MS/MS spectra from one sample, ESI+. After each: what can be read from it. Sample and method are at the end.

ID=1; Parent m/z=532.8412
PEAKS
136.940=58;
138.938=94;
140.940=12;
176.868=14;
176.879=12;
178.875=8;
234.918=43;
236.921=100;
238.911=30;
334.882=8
Likely inorganic or metal-containing ion. Elutes at 4.0 min.

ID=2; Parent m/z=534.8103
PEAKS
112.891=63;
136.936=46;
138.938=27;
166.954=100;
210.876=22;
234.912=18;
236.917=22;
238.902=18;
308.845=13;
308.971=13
Likely inorganic or metal-containing ion. Elutes at 4.0 min.

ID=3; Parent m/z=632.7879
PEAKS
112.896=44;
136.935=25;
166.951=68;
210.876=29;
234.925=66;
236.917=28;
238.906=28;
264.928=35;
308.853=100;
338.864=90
Likely inorganic or metal-containing ion. Elutes at 4.0 min.

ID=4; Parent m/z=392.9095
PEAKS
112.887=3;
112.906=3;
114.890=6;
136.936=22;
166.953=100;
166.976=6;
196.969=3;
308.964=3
Likely inorganic or metal-containing ion. Elutes at 4.0 min.

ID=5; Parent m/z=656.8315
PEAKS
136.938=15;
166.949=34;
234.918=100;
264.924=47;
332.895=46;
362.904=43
Likely inorganic or metal-containing ion. Elutes at 4.0 min.

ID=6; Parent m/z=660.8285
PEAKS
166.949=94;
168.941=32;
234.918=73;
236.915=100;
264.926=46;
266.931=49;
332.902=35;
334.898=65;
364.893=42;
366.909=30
Likely inorganic or metal-containing ion. Elutes at 4.0 min.

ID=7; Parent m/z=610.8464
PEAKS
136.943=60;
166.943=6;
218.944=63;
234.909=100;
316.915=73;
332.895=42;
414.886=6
Likely inorganic or metal-containing ion. This scan alone may not settle the call. Elutes at 4.1 min.

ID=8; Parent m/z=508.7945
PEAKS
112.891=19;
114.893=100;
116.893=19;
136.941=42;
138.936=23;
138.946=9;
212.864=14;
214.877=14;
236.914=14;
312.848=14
Likely inorganic or metal-containing ion. Elutes at 4.1 min.

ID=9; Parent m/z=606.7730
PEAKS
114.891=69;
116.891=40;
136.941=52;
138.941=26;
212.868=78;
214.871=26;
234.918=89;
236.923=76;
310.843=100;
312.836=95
Likely inorganic or metal-containing ion. Elutes at 4.1 min.

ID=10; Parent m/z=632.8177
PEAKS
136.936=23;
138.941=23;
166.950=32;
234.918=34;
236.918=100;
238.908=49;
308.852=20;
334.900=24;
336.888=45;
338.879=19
Likely inorganic or metal-containing ion. Elutes at 4.1 min.

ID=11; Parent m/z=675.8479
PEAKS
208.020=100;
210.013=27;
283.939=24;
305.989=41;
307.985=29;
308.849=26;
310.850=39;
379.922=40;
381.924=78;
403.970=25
Likely inorganic or metal-containing ion. Elutes at 4.2 min.

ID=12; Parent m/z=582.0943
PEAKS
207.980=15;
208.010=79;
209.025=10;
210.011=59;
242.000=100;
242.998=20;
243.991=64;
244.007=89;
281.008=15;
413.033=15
Candidate ion formulas, none certain: C31H21NO9P+, score 0.28. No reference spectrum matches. Elutes at 4.3 min.

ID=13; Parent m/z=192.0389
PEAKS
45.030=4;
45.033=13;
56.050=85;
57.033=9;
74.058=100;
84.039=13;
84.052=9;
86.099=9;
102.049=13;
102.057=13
Low-mass fragments fit 57.033 C3H5O+, 56.050 C3H6N+, 45.033 C2H5O+. No confident formula. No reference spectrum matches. Elutes at 4.3 min.

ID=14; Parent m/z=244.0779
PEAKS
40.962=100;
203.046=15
Tentative composition C8H15NNaO6+. This scan alone may not settle the call. Some main peaks are unassigned, so the spectrum may be mixed. The spectrum may be mixed. Elutes at 4.3 min.

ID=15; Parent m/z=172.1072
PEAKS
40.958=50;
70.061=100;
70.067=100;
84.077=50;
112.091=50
The ion is C7H14N3O2+. This ion alone may not settle the call. Some main peaks are unassigned, so the spectrum may be mixed. Elutes at 4.4 min.

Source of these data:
Organism or sample type: Homo sapiens
Instrument: ABI Sciex 6600 TripleTOF
Study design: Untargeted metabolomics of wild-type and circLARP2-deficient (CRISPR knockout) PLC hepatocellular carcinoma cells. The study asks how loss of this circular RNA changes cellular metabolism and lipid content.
Material: Cultured cells
Strain: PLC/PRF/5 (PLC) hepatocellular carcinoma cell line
Genotype: circLARP2 knockout
Sample: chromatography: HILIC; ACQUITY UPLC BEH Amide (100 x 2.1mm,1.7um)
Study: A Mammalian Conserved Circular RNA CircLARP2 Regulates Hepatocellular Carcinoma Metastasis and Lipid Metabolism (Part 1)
